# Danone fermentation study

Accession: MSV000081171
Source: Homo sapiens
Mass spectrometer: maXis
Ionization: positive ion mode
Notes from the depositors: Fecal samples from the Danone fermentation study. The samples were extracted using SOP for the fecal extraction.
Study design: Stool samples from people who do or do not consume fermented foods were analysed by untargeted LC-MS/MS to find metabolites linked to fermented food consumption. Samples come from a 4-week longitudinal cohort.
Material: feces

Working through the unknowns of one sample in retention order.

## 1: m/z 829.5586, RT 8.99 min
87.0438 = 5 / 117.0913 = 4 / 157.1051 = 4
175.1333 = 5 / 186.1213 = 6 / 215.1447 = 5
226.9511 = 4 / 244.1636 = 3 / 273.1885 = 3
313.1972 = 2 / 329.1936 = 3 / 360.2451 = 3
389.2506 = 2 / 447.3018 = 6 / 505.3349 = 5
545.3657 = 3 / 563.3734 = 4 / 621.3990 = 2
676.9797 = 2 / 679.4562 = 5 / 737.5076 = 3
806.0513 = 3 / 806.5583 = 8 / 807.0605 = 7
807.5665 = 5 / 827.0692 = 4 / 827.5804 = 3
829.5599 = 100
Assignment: By mass alone: 117.0913 C6H13O2+, 87.0438 C4H7O2+. No confident formula. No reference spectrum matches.

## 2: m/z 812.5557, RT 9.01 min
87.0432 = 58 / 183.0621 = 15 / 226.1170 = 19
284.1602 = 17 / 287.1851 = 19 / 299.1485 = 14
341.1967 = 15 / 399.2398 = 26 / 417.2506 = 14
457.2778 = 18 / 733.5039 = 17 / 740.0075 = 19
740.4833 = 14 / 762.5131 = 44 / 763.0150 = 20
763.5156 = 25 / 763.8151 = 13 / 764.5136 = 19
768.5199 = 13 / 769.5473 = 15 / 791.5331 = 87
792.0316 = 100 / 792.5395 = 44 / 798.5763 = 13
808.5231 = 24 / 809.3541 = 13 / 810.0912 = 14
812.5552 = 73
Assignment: Losses from the precursor: HNCO to 769.5473. By mass alone: 87.0432 C4H7O2+. No confident formula. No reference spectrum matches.

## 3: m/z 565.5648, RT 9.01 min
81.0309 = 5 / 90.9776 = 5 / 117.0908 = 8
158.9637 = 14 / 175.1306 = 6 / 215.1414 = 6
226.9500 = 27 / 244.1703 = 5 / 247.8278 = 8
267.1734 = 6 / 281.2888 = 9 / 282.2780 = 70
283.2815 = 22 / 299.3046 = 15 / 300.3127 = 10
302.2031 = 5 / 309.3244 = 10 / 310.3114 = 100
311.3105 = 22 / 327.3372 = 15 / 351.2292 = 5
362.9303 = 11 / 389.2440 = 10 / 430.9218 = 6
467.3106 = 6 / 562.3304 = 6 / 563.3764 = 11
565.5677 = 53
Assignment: [M+H]+ of C36H72N2O2; probably N-[2-(hexadecanoylamino)ethyl]octadecanamide, CCCCCCCCCCCCCCCCCC(=O)NCCNC(=O)CCCCCCCCCCCCCCC or a near isomer. Class: Fatty Acyls.
Structure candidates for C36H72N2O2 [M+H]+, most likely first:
N-[2-(hexadecanoylamino)ethyl]octadecanamide, CCCCCCCCCCCCCCCCCC(=O)NCCNC(=O)CCCCCCCCCCCCCCC, p=74%
none of these, p=26%
Fragment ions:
565.5677 C36H73N2O2+ (precursor)
327.3372 C20H43N2O+
310.3114 C20H40NO+
309.3244 C20H41N2+
299.3046 C18H39N2O+
282.2780 C18H36NO+
117.0908 C6H13O2+

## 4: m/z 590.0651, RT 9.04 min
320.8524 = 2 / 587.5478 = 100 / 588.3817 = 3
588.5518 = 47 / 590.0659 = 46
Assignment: Reads as inorganic or metal-containing ion. A better scan would help confirm this.

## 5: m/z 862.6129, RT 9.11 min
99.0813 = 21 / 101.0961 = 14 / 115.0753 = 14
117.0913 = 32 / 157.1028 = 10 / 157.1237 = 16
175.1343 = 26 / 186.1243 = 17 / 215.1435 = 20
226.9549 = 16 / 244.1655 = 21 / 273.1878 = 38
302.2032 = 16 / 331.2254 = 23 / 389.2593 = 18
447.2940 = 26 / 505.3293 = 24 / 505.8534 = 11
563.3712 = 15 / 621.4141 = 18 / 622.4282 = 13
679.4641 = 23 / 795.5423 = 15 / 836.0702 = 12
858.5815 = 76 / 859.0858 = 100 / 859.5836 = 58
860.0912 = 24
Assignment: By mass alone: 117.0913 C6H13O2+, 115.0753 C6H11O2+, 101.0961 C6H13O+. No confident formula. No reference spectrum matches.

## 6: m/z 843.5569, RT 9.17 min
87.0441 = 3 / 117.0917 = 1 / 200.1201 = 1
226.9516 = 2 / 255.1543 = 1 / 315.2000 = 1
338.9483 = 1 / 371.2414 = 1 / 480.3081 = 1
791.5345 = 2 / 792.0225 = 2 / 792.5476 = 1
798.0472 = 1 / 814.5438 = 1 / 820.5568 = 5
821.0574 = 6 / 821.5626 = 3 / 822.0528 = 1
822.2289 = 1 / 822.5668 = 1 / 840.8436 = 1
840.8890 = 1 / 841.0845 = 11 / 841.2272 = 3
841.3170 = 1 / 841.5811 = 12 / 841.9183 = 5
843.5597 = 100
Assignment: By mass alone: 117.0917 C6H13O2+, 87.0441 C4H7O2+. No confident formula. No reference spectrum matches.

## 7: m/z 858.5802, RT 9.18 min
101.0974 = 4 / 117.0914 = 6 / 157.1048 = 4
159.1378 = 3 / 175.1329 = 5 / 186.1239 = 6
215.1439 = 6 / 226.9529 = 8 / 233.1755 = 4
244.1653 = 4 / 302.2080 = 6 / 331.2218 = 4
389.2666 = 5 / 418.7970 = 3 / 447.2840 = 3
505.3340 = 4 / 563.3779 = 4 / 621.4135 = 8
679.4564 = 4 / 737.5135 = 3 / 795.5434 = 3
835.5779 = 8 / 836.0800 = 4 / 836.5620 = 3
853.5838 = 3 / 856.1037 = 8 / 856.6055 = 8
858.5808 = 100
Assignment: By mass alone: 159.1378 C9H19O2+, 117.0914 C6H13O2+. No confident formula. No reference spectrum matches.

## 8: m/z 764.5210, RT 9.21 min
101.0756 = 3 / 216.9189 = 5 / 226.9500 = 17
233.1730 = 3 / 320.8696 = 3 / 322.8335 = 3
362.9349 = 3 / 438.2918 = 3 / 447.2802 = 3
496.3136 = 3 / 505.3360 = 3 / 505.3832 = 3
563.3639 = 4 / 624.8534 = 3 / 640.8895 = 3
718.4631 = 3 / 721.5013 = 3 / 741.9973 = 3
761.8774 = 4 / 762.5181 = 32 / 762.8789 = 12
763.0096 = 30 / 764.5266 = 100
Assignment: Best ion formula, uncertain: C43H75NO8P+. A better scan would help confirm this.
